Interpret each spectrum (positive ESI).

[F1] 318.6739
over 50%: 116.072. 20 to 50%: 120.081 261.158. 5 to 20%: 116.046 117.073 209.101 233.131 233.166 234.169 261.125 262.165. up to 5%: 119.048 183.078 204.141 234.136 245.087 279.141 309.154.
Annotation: By mass alone: 116.072 C5H10NO2+. Formula: undetermined. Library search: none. RT = 185 s

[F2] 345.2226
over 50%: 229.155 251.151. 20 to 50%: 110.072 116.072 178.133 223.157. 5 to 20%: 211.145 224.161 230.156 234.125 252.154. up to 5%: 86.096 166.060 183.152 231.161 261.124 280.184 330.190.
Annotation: Likely magnesium adduct ion: MgC13H34N2O5Na+. RT = 186 s

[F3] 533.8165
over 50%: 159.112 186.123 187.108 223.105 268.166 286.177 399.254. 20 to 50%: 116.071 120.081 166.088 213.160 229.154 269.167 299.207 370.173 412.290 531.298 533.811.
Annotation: By mass alone: 116.071 C5H10NO2+. Formula: undetermined. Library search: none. RT = 230 s

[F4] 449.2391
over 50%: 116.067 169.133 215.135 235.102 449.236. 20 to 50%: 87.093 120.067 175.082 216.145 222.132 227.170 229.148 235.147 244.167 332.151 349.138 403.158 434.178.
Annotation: By mass alone: 87.093 C4H11N2+. Formula: undetermined. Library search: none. RT = 249 s

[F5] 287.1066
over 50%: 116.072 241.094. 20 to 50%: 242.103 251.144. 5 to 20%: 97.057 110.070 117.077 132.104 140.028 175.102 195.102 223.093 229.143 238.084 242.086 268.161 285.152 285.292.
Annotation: Losses from the precursor: CH3NO to 242.086, CH2O2 + H2O to 223.093. By mass alone: 132.104 C6H14NO2+, 116.072 C5H10NO2+. Formula: undetermined. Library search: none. RT = 260 s

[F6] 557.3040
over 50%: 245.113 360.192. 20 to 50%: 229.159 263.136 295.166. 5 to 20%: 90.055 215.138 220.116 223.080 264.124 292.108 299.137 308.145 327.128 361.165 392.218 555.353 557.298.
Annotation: By mass alone: 90.055 C3H8NO2+. Formula: undetermined. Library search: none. RT = 271 s

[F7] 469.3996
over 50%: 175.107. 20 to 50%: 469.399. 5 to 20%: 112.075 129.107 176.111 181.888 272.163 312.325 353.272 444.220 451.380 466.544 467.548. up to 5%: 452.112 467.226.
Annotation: Ranked ion formulas (unconfirmed): C27H53N2O4+ (score 0.23, explains 45%). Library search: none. RT = 457 s

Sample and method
Species: Staphylococcus epidermidis
Mass spectrometer: maXis
Study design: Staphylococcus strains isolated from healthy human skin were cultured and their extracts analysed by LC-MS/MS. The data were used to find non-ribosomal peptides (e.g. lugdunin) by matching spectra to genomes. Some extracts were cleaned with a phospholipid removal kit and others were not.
Extract: methanol
Setting: healthy human skin isolate
Medium: Tryptic Soy Broth
Material: bacterial culture supernatant extract
Data set: Staphylococcus healthy skin isolates
